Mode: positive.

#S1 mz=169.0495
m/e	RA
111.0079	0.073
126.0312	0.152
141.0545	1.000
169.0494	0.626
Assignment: [M+H]+ of C8H8O4; best candidate, uncertain: 2,6-Dimethoxyquinone, COC1=CC(=O)C=C(OC)C1=O. It comes off at 2.7 min.
Possible structures for C8H8O4 [M+H]+ (probability): 2,6-Dimethoxyquinone, COC1=CC(=O)C=C(OC)C1=O, p=52%; 3-methoxy-6-methylcyclohex-5-ene-1,2,4-trione, COC1C(=O)C=C(C)C(=O)C1=O, p=6%; not listed, p=42%
Assigned peaks: 169.0494 C8H9O4+ (precursor); 141.0545 C7H9O3+ (CO lost); 126.0312 C6H6O3+•; 111.0079 C5H3O3+ (C3H6O lost)

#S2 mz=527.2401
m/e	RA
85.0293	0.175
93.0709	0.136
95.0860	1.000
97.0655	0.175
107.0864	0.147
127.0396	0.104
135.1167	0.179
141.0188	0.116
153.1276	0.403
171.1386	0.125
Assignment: Low-mass fragments fit 171.1386 C10H19O2+, 153.1276 C10H17O+, 141.0188 C6H5O4+, 135.1167 C10H15+, 127.0396 C6H7O3+, 97.0655 C6H9O+, 95.0860 C7H11+. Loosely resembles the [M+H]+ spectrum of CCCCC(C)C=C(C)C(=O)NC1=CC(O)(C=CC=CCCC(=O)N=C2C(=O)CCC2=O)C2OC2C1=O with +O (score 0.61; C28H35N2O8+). It comes off at 2.8 min.

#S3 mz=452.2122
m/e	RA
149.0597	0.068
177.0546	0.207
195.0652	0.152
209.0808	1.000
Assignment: [M+NH4]+ of C19H30O11; a weak lead is 7-O-Ethylmorroniside, CCOC1CC2C(C(=O)OC)=COC(OC3OC(CO)C(O)C(O)C3O)C2C(C)O1 or something close to it. Class: Prenol lipids. It comes off at 2.8 min.
Possible structures for C19H30O11 [M+NH4]+ (probability): 7-O-Ethylmorroniside, CCOC1CC2C(C(=O)OC)=COC(OC3OC(CO)C(O)C(O)C3O)C2C(C)O1, p=36%; Secologanin dimethyl acetal, C=CC1C(OC2OC(CO)C(O)C(O)C2O)OC=C(C(=O)OC)C1CC(OC)OC, p=4%; CCOC1CC(C)(O)C2C(OC3OC(CO)C(O)C(O)C3O)OC=C(C(=O)OC)C12 (in silico), p=4%; CCOC1(C)CC(O)C2C(C(=O)OC)=COC(OC3OC(CO)C(O)C(O)C3O)C21 (in silico), p=3%; not listed, p=53%
Assigned peaks: 209.0808 C11H13O4+; 195.0652 C10H11O4+; 177.0546 C10H9O3+; 149.0597 C9H9O2+

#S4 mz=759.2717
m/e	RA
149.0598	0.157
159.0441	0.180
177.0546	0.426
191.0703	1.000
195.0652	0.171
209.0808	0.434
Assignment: Formula candidates: C34H47O19+ (100% of fragment height); C45H44O9P+ (100% of fragment height). If right, neutral C34H46O19, [M+H]+. If C34H47O19+: fragment formulas: 209.0808 C11H13O4+, 195.0652 C10H11O4+, 191.0703 C11H11O3+, 177.0546 C10H9O3+, 159.0441 C10H7O2+, 149.0598 C9H9O2+. It comes off at 2.9 min.

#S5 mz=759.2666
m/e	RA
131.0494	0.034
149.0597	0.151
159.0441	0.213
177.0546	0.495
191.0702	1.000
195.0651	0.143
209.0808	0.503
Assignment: Formula candidates: C41H43O14+ (83% of fragment height). It comes off at 2.9 min.

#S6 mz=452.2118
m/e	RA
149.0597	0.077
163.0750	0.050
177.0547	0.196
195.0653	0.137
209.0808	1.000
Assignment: [M+NH4]+ of C19H30O11; a weak lead is 7-O-Ethylmorroniside, CCOC1CC2C(C(=O)OC)=COC(OC3OC(CO)C(O)C(O)C3O)C2C(C)O1 or something close to it. Class: Prenol lipids. It comes off at 2.9 min.
Possible structures for C19H30O11 [M+NH4]+ (probability): 7-O-Ethylmorroniside, CCOC1CC2C(C(=O)OC)=COC(OC3OC(CO)C(O)C(O)C3O)C2C(C)O1, p=36%; Secologanin dimethyl acetal, C=CC1C(OC2OC(CO)C(O)C(O)C2O)OC=C(C(=O)OC)C1CC(OC)OC, p=4%; CCOC1CC(C)(O)C2C(OC3OC(CO)C(O)C(O)C3O)OC=C(C(=O)OC)C12 (in silico), p=4%; CCOC1(C)CC(O)C2C(C(=O)OC)=COC(OC3OC(CO)C(O)C(O)C3O)C21 (in silico), p=3%; not listed, p=53%
Assigned peaks: 209.0808 C11H13O4+; 195.0653 C10H11O4+; 177.0547 C10H9O3+; 163.0750 C10H11O2+; 149.0597 C9H9O2+

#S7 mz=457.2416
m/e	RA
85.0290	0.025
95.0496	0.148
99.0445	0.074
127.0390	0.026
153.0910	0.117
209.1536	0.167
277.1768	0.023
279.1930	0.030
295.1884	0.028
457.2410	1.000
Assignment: Ion formula probably C21H38NaO9+. This scan alone may not settle the call. It comes off at 3.2 min.
Assigned peaks: 457.2410 C21H38NaO9+ (precursor); 295.1884 C15H28NaO4+; 279.1930 C15H28NaO3+; 277.1768 C15H26NaO3+; 209.1536 C13H21O2+; 153.0910 C9H13O2+; 127.0390 C6H7O3+; 99.0445 C5H7O2+; 95.0496 C6H7O+; 85.0290 C4H5O2+

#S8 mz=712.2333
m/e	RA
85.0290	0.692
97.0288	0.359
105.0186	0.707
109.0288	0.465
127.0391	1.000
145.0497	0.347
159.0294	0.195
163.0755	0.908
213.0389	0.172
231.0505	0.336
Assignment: Low-mass fragments fit 159.0294 C6H7O5+, 145.0497 C6H9O4+, 127.0391 C6H7O3+, 109.0288 C6H5O2+, 105.0186 C3H5O4+, 97.0288 C5H5O2+, 85.0290 C4H5O2+. It comes off at 3.2 min.

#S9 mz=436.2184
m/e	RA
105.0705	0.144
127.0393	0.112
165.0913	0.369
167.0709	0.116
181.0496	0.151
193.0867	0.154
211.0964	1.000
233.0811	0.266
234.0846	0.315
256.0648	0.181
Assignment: Ion formula probably C19H34NO10+. This scan alone may not settle the call. It comes off at 3.3 min.
Assigned peaks: 233.0811 C13H13O4+; 211.0964 C11H15O4+; 193.0867 C11H13O3+; 181.0496 C9H9O4+; 167.0709 C9H11O3+; 165.0913 C10H13O2+; 127.0393 C6H7O3+; 105.0705 C8H9+

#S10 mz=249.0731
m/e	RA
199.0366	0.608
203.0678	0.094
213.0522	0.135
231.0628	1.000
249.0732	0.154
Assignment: [M+Na]+ of C11H14O5; best candidate, uncertain: Genipin, COC(=O)C1=COC(O)C2C(CO)=CCC12. Class: Prenol lipids. It comes off at 3.3 min.
Possible structures for C11H14O5 [M+Na]+ (probability): Genipin, COC(=O)C1=COC(O)C2C(CO)=CCC12, p=58%; COC(=O)C1=C2CCC(C)=C2C(O)OC1O, p=7%; not listed, p=35%
Assigned peaks: 249.0732 C11H14NaO5+ (precursor); 231.0628 C11H12NaO4+ (H2O lost); 203.0678 C10H12NaO3+ (CH2O2 lost)

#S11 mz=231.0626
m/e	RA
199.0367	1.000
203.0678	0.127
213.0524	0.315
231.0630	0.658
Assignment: Ion formula probably C11H12NaO4+. It comes off at 3.3 min.
Assigned peaks: 231.0630 C11H12NaO4+ (precursor); 213.0524 C11H10NaO3+ (H2O lost); 203.0678 C10H12NaO3+ (CO lost); 199.0367 C10H8NaO3+ (CH4O lost)

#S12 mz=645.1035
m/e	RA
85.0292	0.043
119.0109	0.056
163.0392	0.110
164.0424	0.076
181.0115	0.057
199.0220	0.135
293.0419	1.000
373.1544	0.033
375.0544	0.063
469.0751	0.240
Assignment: [M+Na]+ of C27H26O17; a weak lead is O=C(O)C1OC(Oc2cc3oc(-c4ccccc4)cc(=O)c3c(O)c2OC2OC(C(=O)O)C(O)C(O)C2O)C(O)C(O)C1O or something close to it. It comes off at 3.4 min.
Assigned peaks: 469.0751 C21H18NaO11+; 375.0544 C12H16NaO12+; 293.0419 C15H10NaO5+; 199.0220 C6H8NaO6+; 181.0115 C6H6NaO5+; 163.0392 C9H7O3+; 119.0109 C5H4NaO2+; 85.0292 C4H5O2+

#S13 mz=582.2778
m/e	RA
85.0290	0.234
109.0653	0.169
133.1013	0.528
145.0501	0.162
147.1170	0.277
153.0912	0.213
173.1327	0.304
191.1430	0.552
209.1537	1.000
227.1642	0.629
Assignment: C25H44NO14+; most likely C25H40O14 as [M+NH4]+. No structure assigned. It comes off at 3.4 min.
Assigned peaks: 227.1642 C13H23O3+; 209.1537 C13H21O2+; 191.1430 C13H19O+; 173.1327 C13H17+; 153.0912 C9H13O2+; 147.1170 C11H15+; 145.0501 C6H9O4+; 133.1013 C10H13+; 109.0653 C7H9O+; 85.0290 C4H5O2+

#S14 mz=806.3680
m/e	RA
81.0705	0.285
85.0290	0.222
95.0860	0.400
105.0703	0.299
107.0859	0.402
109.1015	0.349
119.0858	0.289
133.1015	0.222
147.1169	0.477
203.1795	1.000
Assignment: Low-mass fragments fit 147.1169 C11H15+, 133.1015 C10H13+, 119.0858 C9H11+, 109.1015 C8H13+, 107.0859 C8H11+, 105.0703 C8H9+, 95.0860 C7H11+, 85.0290 C4H5O2+, 81.0705 C6H9+. It comes off at 3.5 min.

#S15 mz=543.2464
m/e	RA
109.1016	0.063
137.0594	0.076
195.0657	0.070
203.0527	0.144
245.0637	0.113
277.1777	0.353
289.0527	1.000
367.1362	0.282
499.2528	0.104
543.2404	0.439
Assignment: Low-mass fragments fit 109.1016 C8H13+. It comes off at 3.5 min.

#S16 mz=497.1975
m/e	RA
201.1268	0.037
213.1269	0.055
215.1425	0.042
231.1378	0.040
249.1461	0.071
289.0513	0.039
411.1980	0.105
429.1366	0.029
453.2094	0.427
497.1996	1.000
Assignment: C22H34NaO11+; most likely C22H34O11 as [M+Na]+. No structure assigned. This scan alone may not settle the call. It comes off at 3.5 min.
Assigned peaks: 497.1996 C22H34NaO11+ (precursor); 453.2094 C21H34NaO9+ (CO2 lost); 429.1366 C17H26NaO11+ (C5H8 lost); 249.1461 C13H22NaO3+; 231.1378 C15H19O2+; 215.1425 C15H19O+; 213.1269 C15H17O+; 201.1268 C14H17O+

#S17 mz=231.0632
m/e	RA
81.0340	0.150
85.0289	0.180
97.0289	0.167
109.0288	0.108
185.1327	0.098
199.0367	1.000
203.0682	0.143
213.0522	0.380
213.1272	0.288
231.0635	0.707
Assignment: C11H12NaO4+; most likely C11H12O4 as [M+Na]+. No structure assigned. This scan alone may not settle the call. It comes off at 3.5 min.
Assigned peaks: 231.0635 C11H12NaO4+ (precursor); 213.0522 C11H10NaO3+ (H2O lost); 203.0682 C10H12NaO3+ (CO lost); 199.0367 C10H8NaO3+ (CH4O lost); 109.0288 C6H5O2+; 97.0289 C5H5O2+; 85.0289 C4H5O2+; 81.0340 C5H5O+

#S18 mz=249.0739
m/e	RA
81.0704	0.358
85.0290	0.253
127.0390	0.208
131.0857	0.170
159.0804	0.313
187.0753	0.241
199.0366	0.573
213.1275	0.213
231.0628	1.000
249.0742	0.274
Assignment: C11H14NaO5+; most likely C11H14O5 as [M+Na]+. No structure assigned. It comes off at 3.5 min.
Assigned peaks: 249.0742 C11H14NaO5+ (precursor); 231.0628 C11H12NaO4+ (H2O lost); 131.0857 C10H11+; 127.0390 C6H7O3+; 85.0290 C4H5O2+; 81.0704 C6H9+

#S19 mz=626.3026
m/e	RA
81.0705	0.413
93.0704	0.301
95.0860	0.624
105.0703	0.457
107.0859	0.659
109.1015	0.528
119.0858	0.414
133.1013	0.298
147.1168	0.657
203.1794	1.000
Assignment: C27H48NO15+; most likely C27H44O15 as [M+NH4]+. No structure assigned. It comes off at 3.6 min.
Assigned peaks: 203.1794 C15H23+; 147.1168 C11H15+; 133.1013 C10H13+; 119.0858 C9H11+; 109.1015 C8H13+; 107.0859 C8H11+; 105.0703 C8H9+; 95.0860 C7H11+; 93.0704 C7H9+; 81.0705 C6H9+

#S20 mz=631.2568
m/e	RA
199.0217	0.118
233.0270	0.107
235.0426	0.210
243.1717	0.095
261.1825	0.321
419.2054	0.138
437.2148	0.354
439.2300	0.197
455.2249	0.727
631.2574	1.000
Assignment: C27H44NaO15+; most likely C27H44O15 as [M+Na]+. No structure assigned. It comes off at 3.6 min.
Assigned peaks: 631.2574 C27H44NaO15+ (precursor); 455.2249 C21H36NaO9+; 439.2300 C21H36NaO8+; 437.2148 C21H34NaO8+; 419.2054 C21H32NaO7+; 261.1825 C15H26NaO2+; 243.1717 C15H24NaO+; 235.0426 C6H12NaO8+; 233.0270 C6H10NaO8+; 199.0217 C6H8NaO6+

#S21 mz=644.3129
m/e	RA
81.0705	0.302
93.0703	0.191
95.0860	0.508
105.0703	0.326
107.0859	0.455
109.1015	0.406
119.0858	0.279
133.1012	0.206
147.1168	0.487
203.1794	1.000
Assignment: Ion formula probably C27H50NO16+. Another ion of the same compound would help confirm this. It comes off at 3.7 min.
Assigned peaks: 203.1794 C15H23+; 147.1168 C11H15+; 133.1012 C10H13+; 119.0858 C9H11+; 109.1015 C8H13+; 107.0859 C8H11+; 105.0703 C8H9+; 95.0860 C7H11+; 93.0703 C7H9+; 81.0705 C6H9+

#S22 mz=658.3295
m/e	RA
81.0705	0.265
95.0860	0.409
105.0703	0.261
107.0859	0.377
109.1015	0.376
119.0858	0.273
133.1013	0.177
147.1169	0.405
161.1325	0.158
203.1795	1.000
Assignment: Ion formula probably C28H52NO16+. It comes off at 3.7 min.
Assigned peaks: 203.1795 C15H23+; 161.1325 C12H17+; 147.1169 C11H15+; 133.1013 C10H13+; 119.0858 C9H11+; 109.1015 C8H13+; 107.0859 C8H11+; 105.0703 C8H9+; 95.0860 C7H11+; 81.0705 C6H9+

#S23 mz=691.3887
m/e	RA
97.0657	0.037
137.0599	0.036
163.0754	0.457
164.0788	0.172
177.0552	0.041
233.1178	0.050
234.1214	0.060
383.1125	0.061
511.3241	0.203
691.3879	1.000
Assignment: Ion formula probably C32H60NaO14+. Another ion of the same compound would help confirm this. It comes off at 3.8 min.
Assigned peaks: 691.3879 C32H60NaO14+ (precursor); 511.3241 C26H48NaO8+; 233.1178 C14H17O3+; 177.0552 C10H9O3+; 163.0754 C10H11O2+; 137.0599 C8H9O2+; 97.0657 C6H9O+

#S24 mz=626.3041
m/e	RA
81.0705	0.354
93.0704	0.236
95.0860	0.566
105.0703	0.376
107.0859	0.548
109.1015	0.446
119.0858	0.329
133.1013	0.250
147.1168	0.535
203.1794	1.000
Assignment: Ion formula probably C27H48NO15+. This scan alone may not settle the call. It comes off at 3.8 min.
Assigned peaks: 203.1794 C15H23+; 147.1168 C11H15+; 133.1013 C10H13+; 119.0858 C9H11+; 109.1015 C8H13+; 107.0859 C8H11+; 105.0703 C8H9+; 95.0860 C7H11+; 93.0704 C7H9+; 81.0705 C6H9+

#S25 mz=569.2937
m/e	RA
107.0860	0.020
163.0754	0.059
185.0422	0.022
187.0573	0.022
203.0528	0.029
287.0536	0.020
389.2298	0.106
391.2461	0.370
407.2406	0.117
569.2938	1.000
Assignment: C27H46NaO11+; most likely C27H46O11 as [M+Na]+. No structure assigned. It comes off at 3.8 min.
Assigned peaks: 569.2938 C27H46NaO11+ (precursor); 407.2406 C21H36NaO6+; 391.2461 C21H36NaO5+; 389.2298 C21H34NaO5+; 203.0528 C6H12NaO6+; 187.0573 C6H12NaO5+; 185.0422 C6H10NaO5+; 163.0754 C10H11O2+; 107.0860 C8H11+

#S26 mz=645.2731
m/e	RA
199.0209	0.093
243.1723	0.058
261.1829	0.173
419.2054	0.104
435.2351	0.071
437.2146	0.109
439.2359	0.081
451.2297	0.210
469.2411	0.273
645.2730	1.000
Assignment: C28H46NaO15+; most likely C28H46O15 as [M+Na]+. No structure assigned. It comes off at 3.9 min.
Assigned peaks: 645.2730 C28H46NaO15+ (precursor); 469.2411 C22H38NaO9+; 451.2297 C22H36NaO8+; 437.2146 C21H34NaO8+; 435.2351 C22H36NaO7+; 419.2054 C21H32NaO7+; 261.1829 C15H26NaO2+; 243.1723 C15H24NaO+; 199.0209 C6H8NaO6+

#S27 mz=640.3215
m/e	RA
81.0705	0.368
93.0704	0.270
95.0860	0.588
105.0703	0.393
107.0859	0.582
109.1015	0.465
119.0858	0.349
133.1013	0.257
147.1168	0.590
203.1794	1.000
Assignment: Low-mass fragments fit 147.1168 C11H15+, 133.1013 C10H13+, 119.0858 C9H11+, 109.1015 C8H13+, 107.0859 C8H11+, 105.0703 C8H9+, 95.0860 C7H11+, 93.0704 C7H9+, 81.0705 C6H9+. Formula candidates: C46H42NO2+ (96% of fragment height). It comes off at 3.9 min.

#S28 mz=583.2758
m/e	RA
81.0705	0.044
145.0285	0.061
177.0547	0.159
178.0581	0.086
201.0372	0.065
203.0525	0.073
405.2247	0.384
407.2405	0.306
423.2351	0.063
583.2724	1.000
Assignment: Low-mass fragments fit 81.0705 C6H9+. It comes off at 3.9 min.

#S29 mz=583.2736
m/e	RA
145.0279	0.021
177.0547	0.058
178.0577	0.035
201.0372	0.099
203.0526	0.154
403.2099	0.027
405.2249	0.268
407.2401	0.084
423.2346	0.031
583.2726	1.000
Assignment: Ion formula probably C27H44NaO12+. This scan alone may not settle the call. It comes off at 3.9 min.
Assigned peaks: 583.2726 C27H44NaO12+ (precursor); 423.2346 C21H36NaO7+; 407.2401 C21H36NaO6+; 405.2249 C21H34NaO6+; 403.2099 C21H32NaO6+; 203.0526 C6H12NaO6+; 201.0372 C6H10NaO6+; 177.0547 C10H9O3+; 145.0279 C9H5O2+

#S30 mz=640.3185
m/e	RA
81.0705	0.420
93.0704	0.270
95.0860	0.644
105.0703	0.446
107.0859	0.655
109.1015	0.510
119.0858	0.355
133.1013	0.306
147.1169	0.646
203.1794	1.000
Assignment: Ion formula probably C28H50NO15+. Another ion of the same compound would help confirm this. It comes off at 3.9 min.
Assigned peaks: 203.1794 C15H23+; 147.1169 C11H15+; 133.1013 C10H13+; 119.0858 C9H11+; 109.1015 C8H13+; 107.0859 C8H11+; 105.0703 C8H9+; 95.0860 C7H11+; 93.0704 C7H9+; 81.0705 C6H9+

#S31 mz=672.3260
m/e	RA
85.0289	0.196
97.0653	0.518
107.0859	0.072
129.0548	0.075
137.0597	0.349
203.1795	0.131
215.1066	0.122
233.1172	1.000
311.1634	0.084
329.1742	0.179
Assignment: Low-mass fragments fit 129.0548 C6H9O3+, 107.0859 C8H11+, 97.0653 C6H9O+, 85.0289 C4H5O2+. It comes off at 3.9 min.

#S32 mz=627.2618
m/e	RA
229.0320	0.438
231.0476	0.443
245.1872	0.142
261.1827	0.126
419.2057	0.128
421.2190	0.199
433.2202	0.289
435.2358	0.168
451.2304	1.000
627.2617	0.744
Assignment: Ion formula probably C28H44NaO14+. Another ion of the same compound would help confirm this. It comes off at 3.9 min.
Assigned peaks: 627.2617 C28H44NaO14+ (precursor); 451.2304 C22H36NaO8+; 435.2358 C22H36NaO7+; 433.2202 C22H34NaO7+; 421.2190 C21H34NaO7+; 261.1827 C15H26NaO2+; 245.1872 C15H26NaO+; 231.0476 C7H12NaO7+; 229.0320 C7H10NaO7+

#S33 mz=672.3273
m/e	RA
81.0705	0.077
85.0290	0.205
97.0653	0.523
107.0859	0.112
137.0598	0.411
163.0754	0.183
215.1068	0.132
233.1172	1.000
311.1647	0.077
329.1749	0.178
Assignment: Low-mass fragments fit 107.0859 C8H11+, 97.0653 C6H9O+, 85.0290 C4H5O2+, 81.0705 C6H9+. Formula candidates: C38H46N3O8+ (97% of fragment height). It comes off at 4.0 min.

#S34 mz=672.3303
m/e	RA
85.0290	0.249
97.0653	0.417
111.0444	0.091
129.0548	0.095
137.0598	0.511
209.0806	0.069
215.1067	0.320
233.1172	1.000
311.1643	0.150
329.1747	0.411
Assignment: Low-mass fragments fit 129.0548 C6H9O3+, 111.0444 C6H7O2+, 97.0653 C6H9O+, 85.0290 C4H5O2+. It comes off at 4.1 min.

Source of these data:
Organism or sample type: Stachytarpheta cayennensis
Mass spectrometer: Q Exactive
Run details: method: C18 reverse phase, positive mode, Q Exactive; latitude and longitude as deposited: 21.63 N, 158.04 W; extract: methanol-water (4:1); material: plant
Data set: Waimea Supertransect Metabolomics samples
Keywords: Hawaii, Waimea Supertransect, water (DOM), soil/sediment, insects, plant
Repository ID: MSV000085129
